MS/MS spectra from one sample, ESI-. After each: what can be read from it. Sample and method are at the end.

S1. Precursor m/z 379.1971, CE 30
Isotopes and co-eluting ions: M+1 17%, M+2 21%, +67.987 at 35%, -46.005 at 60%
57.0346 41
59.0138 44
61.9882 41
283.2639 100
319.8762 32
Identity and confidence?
Best ion formula, uncertain: C17H31O9-. This ion alone may not settle the call. Much of the strong signal is not assigned to this ion. It comes off at 6.0 min.

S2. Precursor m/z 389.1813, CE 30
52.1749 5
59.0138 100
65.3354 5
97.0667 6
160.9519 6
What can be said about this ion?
The ion is C18H29O9-. Estimated probability 0.91. The spectrum may be mixed. It comes off at 6.0 min.
Fragment ions: 97.0667: C6H9O-; 59.0138: C2H3O2-

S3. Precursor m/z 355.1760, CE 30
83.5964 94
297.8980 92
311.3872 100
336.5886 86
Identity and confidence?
Best ion formula, uncertain: C18H27O7-. This scan alone may not settle the call. Much of the strong signal is not assigned to this ion. The spectrum may be mixed. It comes off at 6.0 min.

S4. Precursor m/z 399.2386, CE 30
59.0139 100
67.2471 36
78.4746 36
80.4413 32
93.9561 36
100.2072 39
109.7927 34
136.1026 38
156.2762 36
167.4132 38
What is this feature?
Best ion formula, uncertain: C21H35O7-. Much of the strong signal is not assigned to this ion. The spectrum may be mixed. It comes off at 6.0 min.

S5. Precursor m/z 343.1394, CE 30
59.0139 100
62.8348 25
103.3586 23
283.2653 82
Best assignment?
Best ion formula, uncertain: C16H23O8-. This scan alone may not settle the call. Much of the strong signal is not assigned to this ion. The spectrum may be mixed. It comes off at 6.0 min.

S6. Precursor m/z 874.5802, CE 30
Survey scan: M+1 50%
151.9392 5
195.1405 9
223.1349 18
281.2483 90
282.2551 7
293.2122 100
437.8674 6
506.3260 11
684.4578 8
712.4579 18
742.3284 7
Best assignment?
Likely the lipid PC 36:3;O2 (C44H82NO10P, [M+CH3COO]-). Estimated probability 0.74. It comes off at 6.0 min.
Fragment ions: 712.4579: C38H67NO9P- loss of C8H18O3; 506.3260: C25H49NO7P-; 293.2122: C18H29O3-; 281.2483: C18H33O2-; 223.1349: C13H19O3-

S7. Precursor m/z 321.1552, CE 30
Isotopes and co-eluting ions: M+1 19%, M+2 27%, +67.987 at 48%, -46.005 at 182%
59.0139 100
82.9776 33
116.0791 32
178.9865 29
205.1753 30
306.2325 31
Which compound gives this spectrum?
Best ion formula, uncertain: C14H25O8-. Much of the strong signal is not assigned to this ion. It comes off at 6.0 min.

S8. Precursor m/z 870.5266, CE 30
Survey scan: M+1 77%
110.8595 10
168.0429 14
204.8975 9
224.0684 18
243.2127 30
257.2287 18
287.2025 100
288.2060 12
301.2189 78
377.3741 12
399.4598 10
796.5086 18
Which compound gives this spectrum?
Best ion formula, uncertain: C49H77NO10P-. It comes off at 6.0 min.
Fragment ions: 287.2025: C19H27O2-; 243.2127: C18H27-; 224.0684: C7H15NO5P-; 168.0429: C4H11NO4P-

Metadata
Organism: Caenorhabditis elegans
Instrument: Thermo Orbitrap ID-X Tribrid
Sample: medium: NGM plates with OP50, 51 mM NaCl; method: negative mode lipidomics, C18; material: whole worms (day 1 adults); genotype: osm-8(dr170) mutant; time: day 1 adult; sample source: C.Elegans tissue
Data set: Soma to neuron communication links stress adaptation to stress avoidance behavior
